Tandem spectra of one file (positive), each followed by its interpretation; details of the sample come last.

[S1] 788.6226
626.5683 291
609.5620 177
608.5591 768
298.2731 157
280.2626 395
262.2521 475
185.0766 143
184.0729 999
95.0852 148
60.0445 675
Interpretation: Mass differences fit C6H12O6 to 608.5591. Low-mass fragments fit 95.0852 C7H11+, 60.0445 C2H6NO+. Formula: undetermined. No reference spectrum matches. Eluted at 10.3 min.

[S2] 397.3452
397.3448 999 C28H45O+ (precursor)
380.2584 108
200.0912 291
177.1270 212 C12H17O+
168.1013 195
109.1010 99 C8H13+
95.0852 175 C7H11+
83.0852 100 C6H11+
81.0697 173 C6H9+
69.0698 185 C5H9+
Interpretation: Ion formula C28H45O+; adduct and structure open. Confidence 0.99. Eluted at 10.4 min.

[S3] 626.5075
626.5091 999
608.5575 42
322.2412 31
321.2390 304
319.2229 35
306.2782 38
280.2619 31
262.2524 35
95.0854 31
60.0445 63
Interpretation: Low-mass fragments fit 95.0854 C7H11+, 60.0445 C2H6NO+. Formula: undetermined. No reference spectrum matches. Eluted at 10.4 min.

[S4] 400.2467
400.2441 298 C24H34NO4+ (precursor)
214.1059 193 C10H16NO4+
201.1632 999 C15H21+
196.0966 361 C10H14NO3+
145.1005 470 C11H13+
107.0851 239 C8H11+
105.0696 232 C8H9+
84.0440 188 C4H6NO+
81.0696 215 C6H9+
73.0283 462 C3H5O2+
Interpretation: Likely formula C24H33NO4 ([M+H]+, ion C24H34NO4+). Confidence 0.86. Eluted at 10.4 min.
Chance of each structure for C24H33NO4 [M+H]+: CC=CC=CC1C=CC2CC(C)CCC2C1(C)C(=O)C1C(=O)NC(C(C)O)C1=O (0.30) | CC=CC=CC1C=CC2CC(C)CCC2C1(C)C(O)=C1C(=O)C(CO)N(C)C1=O (0.20) | other (0.50)

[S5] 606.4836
606.4832 999 C38H65NNaO3+ (precursor)
341.2868 53
340.2831 42 C20H38NO3+
324.2818 65
323.2763 369
322.2730 312 C20H36NO2+
309.2976 100
308.2937 86 C20H38NO+
306.2784 55 C20H36NO+
62.0601 131 C2H8NO+
Interpretation: Best ion formula, uncertain: C38H65NNaO3+. This ion alone may not settle the call. Confidence 0.70. Eluted at 10.5 min.

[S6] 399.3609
399.3610 566 C28H47O+ (precursor)
381.3514 72 C28H45+ (loss of H2O)
201.1633 77 C15H21+
123.0801 106 C8H11O+
109.1011 70 C8H13+
109.0646 999 C7H9O+
97.0646 998 C6H9O+
95.0853 109 C7H11+
83.0490 90 C5H7O+
81.0697 88 C6H9+
Interpretation: [M+H]+ of C28H46O; best candidate, uncertain: campest-4-en-3-one, CC(C)C(C)CCC(C)C1CCC2C3CCC4=CC(=O)CCC4(C)C3CCC12C. Confidence 0.70. Eluted at 10.5 min.
Chance of each structure for C28H46O [M+H]+: campest-4-en-3-one, CC(C)C(C)CCC(C)C1CCC2C3CCC4=CC(=O)CCC4(C)C3CCC12C (0.70) | CCC(C)CCCC(C)C1CCC2C3CCC4=CC(=O)CCC4(C)C3CCC12C (0.03) | other (0.27)

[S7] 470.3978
470.3976 999 C31H52NO2+ (precursor)
452.3861 180
442.4027 47 C30H52NO+ (loss of CO)
428.3521 41 C28H46NO2+ (loss of C3H6)
426.3722 54 C29H48NO+ (loss of C2H4O)
112.1119 55 C7H14N+
109.1007 38 C8H13+
95.0853 59 C7H11+
81.0696 62 C6H9+
70.0650 64 C4H8N+
Interpretation: Ion formula C31H52NO2+; adduct and structure open. Confidence 0.93. Eluted at 10.6 min.

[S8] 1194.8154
731.4114 384 C44H59O9+
729.2872 170 C41H45O12+
675.3486 390
619.2867 417
563.2249 840
415.1734 134 C23H27O7+
219.1736 999 C15H23O+ from *Cc1cc(C(C)(C)C)c(O)c(C(C)(C)C)c1
205.1216 133 C13H17O2+
163.1111 408 C11H15O+
107.0488 193 C7H7O+ hydroxybenzyl
Interpretation: Likely Antioxidant 1010, CC(C)(C)c1cc(CCC(=O)OCC(COC(=O)CCc2cc(C(C)(C)C)c(O)c(C(C)(C)C)c2)(COC(=O)CCc2cc(C(C)(C)C)c(O)c(C(C)(C)C)c2)COC(=O)CCc2cc(C(C)(C)C)c(O)c(C(C)(C)C)c2)cc(C(C)(C)C)c1O (C73H108O12, [M+NH4]+). Confidence 0.84. Eluted at 10.7 min.
Chance of each structure for C73H108O12 [M+NH4]+: Antioxidant 1010, CC(C)(C)c1cc(CCC(=O)OCC(COC(=O)CCc2cc(C(C)(C)C)c(O)c(C(C)(C)C)c2)(COC(=O)CCc2cc(C(C)(C)C)c(O)c(C(C)(C)C)c2)COC(=O)CCc2cc(C(C)(C)C)c(O)c(C(C)(C)C)c2)cc(C(C)(C)C)c1O (0.84) | other (0.16)

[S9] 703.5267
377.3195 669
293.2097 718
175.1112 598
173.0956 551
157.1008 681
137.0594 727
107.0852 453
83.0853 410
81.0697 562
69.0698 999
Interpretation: Low-mass fragments fit 157.1008 C12H13+, 137.0594 C8H9O2+, 107.0852 C8H11+, 83.0853 C6H11+, 81.0697 C6H9+, 69.0698 C5H9+. Formula candidates: C46H71O5+, score 0.42; C39H76O8P+, score 0.19; C38H75N2O7S+, score 0.09. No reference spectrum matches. Eluted at 10.7 min.

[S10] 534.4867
324.2883 144 C20H38NO2+
307.2833 95
306.2780 999 C20H36NO+
272.2581 37
254.2469 190 C16H32NO+
109.1008 28
98.0598 27
95.0852 40
81.0697 39
62.0601 410 C2H8NO+
Interpretation: Likely formula C34H63NO3 ([M+H]+, ion C34H64NO3+). Class: Fatty Acyls. Confidence 0.86. Eluted at 10.7 min.
Chance of each structure for C34H63NO3 [M+H]+: CCCCCC=CCC=CCCCCCCCC(=O)NCCOC(=O)CCCCCCCCCCCCC (in silico) (0.17) | CCCCCC=CCC=CCCCCCCCC(=O)OCCNC(=O)CCCCCCCCCCCCC (in silico) (0.03) | other (0.80)

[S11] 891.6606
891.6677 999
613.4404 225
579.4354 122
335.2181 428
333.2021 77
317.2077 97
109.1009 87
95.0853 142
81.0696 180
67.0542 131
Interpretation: Low-mass fragments fit 109.1009 C8H13+, 95.0853 C7H11+, 81.0696 C6H9+, 67.0542 C5H7+. Formula: undetermined. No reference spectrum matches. Eluted at 10.8 min.

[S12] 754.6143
574.5533 84 C38H72NO2+
556.5466 43
280.2628 122 C18H34NO+
263.2556 158
262.2522 999 C18H32N+
250.2521 64 C17H32N+
95.0853 46 C7H11+
94.0648 76 C6H8N+
81.0696 54 C6H9+
67.0541 47 C5H7+
Interpretation: A weak lead: HexCer 38:2;O2, C44H83NO8, [M+H]+. Confidence 0.64. Eluted at 10.8 min.

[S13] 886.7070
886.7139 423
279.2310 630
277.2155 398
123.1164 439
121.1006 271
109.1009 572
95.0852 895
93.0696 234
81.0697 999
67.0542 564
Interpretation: Low-mass fragments fit 123.1164 C9H15+, 109.1009 C8H13+, 95.0852 C7H11+, 93.0696 C7H9+, 81.0697 C6H9+, 67.0542 C5H7+. Formula: undetermined. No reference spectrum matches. Eluted at 10.8 min.

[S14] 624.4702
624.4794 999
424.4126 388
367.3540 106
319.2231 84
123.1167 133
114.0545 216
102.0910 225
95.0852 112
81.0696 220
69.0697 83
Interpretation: Low-mass fragments fit 123.1167 C9H15+, 114.0545 C5H8NO2+, 102.0910 C5H12NO+, 95.0852 C7H11+, 81.0696 C6H9+, 69.0697 C5H9+. Formula: undetermined. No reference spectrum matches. Eluted at 10.9 min.

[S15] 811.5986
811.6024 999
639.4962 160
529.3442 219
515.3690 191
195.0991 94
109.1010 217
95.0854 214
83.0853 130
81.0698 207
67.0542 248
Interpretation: Low-mass fragments fit 109.1010 C8H13+, 95.0854 C7H11+, 83.0853 C6H11+, 81.0698 C6H9+, 67.0542 C5H7+. Formula: undetermined. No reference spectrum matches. Eluted at 10.9 min.

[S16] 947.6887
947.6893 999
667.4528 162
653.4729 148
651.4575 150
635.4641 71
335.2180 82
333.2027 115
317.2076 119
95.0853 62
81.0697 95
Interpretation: Low-mass fragments fit 95.0853 C7H11+, 81.0697 C6H9+. Formula: undetermined. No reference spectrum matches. Eluted at 11.1 min.

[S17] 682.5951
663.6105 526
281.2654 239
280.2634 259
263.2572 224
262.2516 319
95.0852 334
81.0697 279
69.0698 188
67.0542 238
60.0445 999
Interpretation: Low-mass fragments fit 95.0852 C7H11+, 81.0697 C6H9+, 69.0698 C5H9+, 67.0542 C5H7+, 60.0445 C2H6NO+. Formula: undetermined. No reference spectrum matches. Eluted at 11.1 min.

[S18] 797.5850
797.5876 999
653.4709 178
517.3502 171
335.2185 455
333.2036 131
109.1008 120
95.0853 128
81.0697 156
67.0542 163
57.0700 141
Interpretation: Low-mass fragments fit 109.1008 C8H13+, 95.0853 C7H11+, 81.0697 C6H9+, 67.0542 C5H7+, 57.0700 C4H9+. Formula: undetermined. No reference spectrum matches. Eluted at 11.1 min.

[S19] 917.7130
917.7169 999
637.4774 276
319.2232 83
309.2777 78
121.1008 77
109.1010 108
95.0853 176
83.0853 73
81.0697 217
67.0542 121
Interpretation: Low-mass fragments fit 109.1010 C8H13+, 95.0853 C7H11+, 83.0853 C6H11+, 81.0697 C6H9+, 67.0542 C5H7+. Formula: undetermined. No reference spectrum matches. Eluted at 11.1 min.

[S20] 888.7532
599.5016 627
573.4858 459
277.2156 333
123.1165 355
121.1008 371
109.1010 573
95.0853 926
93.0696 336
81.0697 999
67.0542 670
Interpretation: Low-mass fragments fit 123.1165 C9H15+, 109.1010 C8H13+, 95.0853 C7H11+, 93.0696 C7H9+, 81.0697 C6H9+, 67.0542 C5H7+. Formula: undetermined. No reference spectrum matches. Eluted at 11.2 min.

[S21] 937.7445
937.7438 999 C57H102NaO8+ (precursor)
657.5043 82 C39H70NaO6+
655.4879 205 C39H68NaO6+
337.2338 159 C18H34NaO4+
335.2180 156 C18H32NaO4+
309.2776 140 C20H37O2+
109.1009 71 C8H13+
95.0853 101 C7H11+
81.0697 114 C6H9+
67.0542 78 C5H7+
Interpretation: Best ion formula, uncertain: C57H102NaO8+. Eluted at 11.2 min.

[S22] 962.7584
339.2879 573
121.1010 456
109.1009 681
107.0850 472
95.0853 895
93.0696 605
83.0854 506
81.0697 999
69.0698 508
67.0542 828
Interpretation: Low-mass fragments fit 109.1009 C8H13+, 107.0850 C8H11+, 95.0853 C7H11+, 93.0696 C7H9+, 83.0854 C6H11+, 81.0697 C6H9+, 69.0698 C5H9+, 67.0542 C5H7+. Formula: undetermined. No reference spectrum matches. Eluted at 11.3 min.

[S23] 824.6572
626.5810 111
280.2632 110 C18H34NO+
263.2564 111
262.2522 999 C18H32N+
250.2526 74 C17H32N+
163.0973 74
95.0853 92 C7H11+
93.0697 61 C7H9+
81.0697 74 C6H9+
67.0542 75 C5H7+
Interpretation: A weak lead: HexCer 42:3;O3, C48H89NO9, [M+H]+. Confidence 0.56. Eluted at 11.4 min.

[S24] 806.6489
626.5824 104
491.3704 96 C30H51O5+
263.2575 94
262.2522 999 C18H32N+
109.1009 231 C8H13+
95.0852 189 C7H11+
93.0698 94 C7H9+
83.0855 86 C6H11+
81.0697 199 C6H9+
67.0542 176 C5H7+
Interpretation: Best ion formula, uncertain: C48H88NO8+. This scan alone may not settle the call. Confidence 0.83. Eluted at 11.4 min.

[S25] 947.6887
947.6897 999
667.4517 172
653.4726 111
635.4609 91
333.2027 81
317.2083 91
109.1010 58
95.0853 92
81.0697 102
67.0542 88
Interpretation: Low-mass fragments fit 109.1010 C8H13+, 95.0853 C7H11+, 81.0697 C6H9+, 67.0542 C5H7+. Formula: undetermined. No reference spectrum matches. Eluted at 11.5 min.

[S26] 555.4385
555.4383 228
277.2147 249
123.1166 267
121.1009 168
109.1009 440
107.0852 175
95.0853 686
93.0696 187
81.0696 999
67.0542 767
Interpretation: Formula candidates: C36H59O4+, score 0.88. If C36H59O4+: peaks explained: 277.2147 C18H29O2+, 123.1166 C9H15+, 109.1009 C8H13+, 107.0852 C8H11+, 95.0853 C7H11+, 93.0696 C7H9+, 81.0696 C6H9+, 67.0542 C5H7+. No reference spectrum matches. Eluted at 11.6 min.

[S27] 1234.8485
613.4798 366
337.2725 318 C21H37O3+
335.2570 999 C21H35O3+
261.2202 342 C18H29O+
135.1167 259 C10H15+
133.1009 263
121.1008 309
109.1009 311 C8H13+
95.0853 532 C7H11+
93.0696 348 C7H9+
Interpretation: Best ion formula, uncertain: C64H125NNaO17S+. This ion alone may not settle the call. Confidence 0.67. Eluted at 11.7 min.

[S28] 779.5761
779.5756 999 C47H80NaO7+ (precursor)
500.3368 102
499.3377 426 C29H48NaO5+
477.3563 110 C29H49O5+
317.2076 226 C18H30NaO3+
181.0831 216 C8H14NaO3+
109.1012 105 C8H13+
95.0853 461 C7H11+
81.0698 240 C6H9+
67.0542 192 C5H7+
Interpretation: Best ion formula, uncertain: C47H80NaO7+. Eluted at 11.8 min.

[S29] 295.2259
277.2155 944 C18H29O2+ (loss of H2O)
151.1114 656 C10H15O+
107.0855 349 C8H11+
95.0853 351 C7H11+
93.0696 582 C7H9+
83.0854 310 C6H11+
81.0697 565 C6H9+
69.0698 434 C5H9+
67.0543 466 C5H7+
59.0493 999 C3H7O+
Interpretation: A weak lead: FA 18:3;O, C18H30O3, [M+H]+. Confidence 0.55. Eluted at 11.9 min.

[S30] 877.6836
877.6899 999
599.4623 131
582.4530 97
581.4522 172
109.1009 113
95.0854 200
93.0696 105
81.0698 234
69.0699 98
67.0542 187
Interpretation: Low-mass fragments fit 109.1009 C8H13+, 95.0854 C7H11+, 93.0696 C7H9+, 81.0698 C6H9+, 69.0699 C5H9+, 67.0542 C5H7+. Formula: undetermined. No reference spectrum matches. Eluted at 12.0 min.

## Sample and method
Organism or sample type: Alternaria
MS platform: Q Exactive
Preparation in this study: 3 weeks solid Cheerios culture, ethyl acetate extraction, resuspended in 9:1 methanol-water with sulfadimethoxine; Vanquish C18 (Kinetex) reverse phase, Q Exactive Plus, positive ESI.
Extract: ethyl acetate
Method: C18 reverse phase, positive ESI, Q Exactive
Time: 3 weeks
Material: fungal culture extract
Study: Chemical and Genetic Fungal Diversity
